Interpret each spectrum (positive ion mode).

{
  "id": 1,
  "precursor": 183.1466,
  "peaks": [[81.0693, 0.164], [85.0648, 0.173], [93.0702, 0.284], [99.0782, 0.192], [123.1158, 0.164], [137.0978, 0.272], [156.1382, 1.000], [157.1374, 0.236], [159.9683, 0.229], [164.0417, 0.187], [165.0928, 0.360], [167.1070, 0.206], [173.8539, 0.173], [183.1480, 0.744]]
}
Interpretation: Low-mass fragments fit 81.0693 C6H9+. Observed at 3.3 min.

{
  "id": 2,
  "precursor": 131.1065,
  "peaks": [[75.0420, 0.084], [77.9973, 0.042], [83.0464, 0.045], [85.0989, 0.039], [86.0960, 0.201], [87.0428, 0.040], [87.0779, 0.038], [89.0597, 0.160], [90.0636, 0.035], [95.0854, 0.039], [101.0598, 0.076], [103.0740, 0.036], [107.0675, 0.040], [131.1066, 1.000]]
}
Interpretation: Precursor loses C2H4 to 103.0740, 2 H2O to 95.0854, C3H6 to 89.0597. Low-mass fragments fit 89.0597 C4H9O2+, 86.0960 C5H12N+. Observed at 4.1 min.

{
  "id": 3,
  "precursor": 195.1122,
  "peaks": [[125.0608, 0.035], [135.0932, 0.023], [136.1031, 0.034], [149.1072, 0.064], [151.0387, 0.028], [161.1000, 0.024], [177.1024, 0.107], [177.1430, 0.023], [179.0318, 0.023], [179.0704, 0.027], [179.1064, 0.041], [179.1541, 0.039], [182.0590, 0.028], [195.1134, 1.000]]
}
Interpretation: Tentative composition C10H15N2O2+. This scan alone may not settle the call. Observed at 2.3 min.

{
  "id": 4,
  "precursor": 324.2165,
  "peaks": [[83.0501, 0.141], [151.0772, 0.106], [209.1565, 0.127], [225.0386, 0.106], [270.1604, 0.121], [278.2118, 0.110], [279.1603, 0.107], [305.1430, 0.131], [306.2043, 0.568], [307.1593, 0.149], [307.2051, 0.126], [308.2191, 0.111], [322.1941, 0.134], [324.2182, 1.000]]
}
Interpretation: Tentative composition C18H30NO4+. Observed at 3.8 min.

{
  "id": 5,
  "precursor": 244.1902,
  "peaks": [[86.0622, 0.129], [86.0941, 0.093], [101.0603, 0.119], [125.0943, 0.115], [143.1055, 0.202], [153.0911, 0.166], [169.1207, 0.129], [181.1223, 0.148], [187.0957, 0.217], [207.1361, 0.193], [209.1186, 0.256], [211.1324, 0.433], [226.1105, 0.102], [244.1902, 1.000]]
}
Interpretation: Low-mass fragments fit 101.0603 C5H9O2+. Observed at 2.3 min.

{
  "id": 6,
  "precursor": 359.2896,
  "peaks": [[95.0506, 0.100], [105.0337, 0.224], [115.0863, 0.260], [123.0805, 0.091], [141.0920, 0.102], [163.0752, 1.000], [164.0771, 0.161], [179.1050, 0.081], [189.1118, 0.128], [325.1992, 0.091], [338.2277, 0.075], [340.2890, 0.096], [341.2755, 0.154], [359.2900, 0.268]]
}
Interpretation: Low-mass fragments fit 141.0920 C8H13O2+, 115.0863 C5H11N2O+. Formula candidates: C19H39N2O4+ 0.38. Observed at 4.7 min.

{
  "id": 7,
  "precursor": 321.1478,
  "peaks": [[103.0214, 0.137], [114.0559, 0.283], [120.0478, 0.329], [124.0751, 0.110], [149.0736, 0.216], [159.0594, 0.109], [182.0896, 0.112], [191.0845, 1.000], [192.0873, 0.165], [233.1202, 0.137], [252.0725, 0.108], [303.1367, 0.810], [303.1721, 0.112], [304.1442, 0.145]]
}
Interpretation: Tentative composition C13H25N2O5S+. Confidence 0.71. Observed at 2.5 min.
Peak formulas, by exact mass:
303.1367 C13H23N2O4S+ loss of H2O
233.1202 C11H21O3S+ loss of C2H4N2O2
191.0845 C7H15N2O2S+
159.0594 C6H11N2OS+
149.0736 C5H13N2OS+
124.0751 C7H10NO+
120.0478 C4H10NOS+
114.0559 C5H8NO2+
103.0214 C4H7OS+

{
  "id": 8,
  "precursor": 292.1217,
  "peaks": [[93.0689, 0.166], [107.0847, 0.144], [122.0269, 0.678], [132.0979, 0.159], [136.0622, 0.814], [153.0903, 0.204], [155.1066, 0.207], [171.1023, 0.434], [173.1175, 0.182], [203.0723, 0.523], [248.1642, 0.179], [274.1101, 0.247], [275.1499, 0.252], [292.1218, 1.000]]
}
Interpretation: Precursor loses H2O to 274.1101. Low-mass fragments fit 171.1023 C9H15O3+, 107.0847 C8H11+. Observed at 2.9 min.

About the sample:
Source: Homo sapiens
MS platform: maXis
Preparation in this study: Swabs of body sites and surfboard extracted; C18 reversed-phase LC-MS in positive mode on a maXis QTOF.
Run details: method: C18 reversed phase, positive mode, maXis; material: skin swab: Mouth
Study: Surferbiome Ireland
Accession: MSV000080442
